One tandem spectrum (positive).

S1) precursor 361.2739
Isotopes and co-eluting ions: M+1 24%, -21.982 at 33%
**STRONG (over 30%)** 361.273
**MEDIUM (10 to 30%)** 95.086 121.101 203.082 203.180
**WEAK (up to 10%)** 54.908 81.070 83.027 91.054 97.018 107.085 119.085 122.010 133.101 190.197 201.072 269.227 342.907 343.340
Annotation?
Composition C23H37O3+; not identified further. Likely class: Steroids and steroid derivatives. A better scan would help confirm this. (p = 0.91). Eluted at 4.3 min. Collision energy 23.
Candidates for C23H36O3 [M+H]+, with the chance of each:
  Drostanolone propionate, CCC(=O)OC1CCC2C3CCC4CC(=O)C(C)CC4(C)C3CCC12C: 0.29
  CC(=O)OC1C(=O)CC2(C)C3CCC4(C)CCCC4C3CCC2C1(C)C: 0.04
  other: 0.67

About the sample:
Sample origin: Homo sapiens
Instrument: Thermo Orbitrap Exploris 240
Preparation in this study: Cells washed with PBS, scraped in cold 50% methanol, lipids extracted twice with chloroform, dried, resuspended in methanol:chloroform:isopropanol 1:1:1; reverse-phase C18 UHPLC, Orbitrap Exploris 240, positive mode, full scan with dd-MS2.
Material: cultured fibroblast cells
Strain: HFF-hTERT fibroblasts
Treatment: HCMV infection (TB40/E-GFP)
Time: 48 hours post infection
Sample: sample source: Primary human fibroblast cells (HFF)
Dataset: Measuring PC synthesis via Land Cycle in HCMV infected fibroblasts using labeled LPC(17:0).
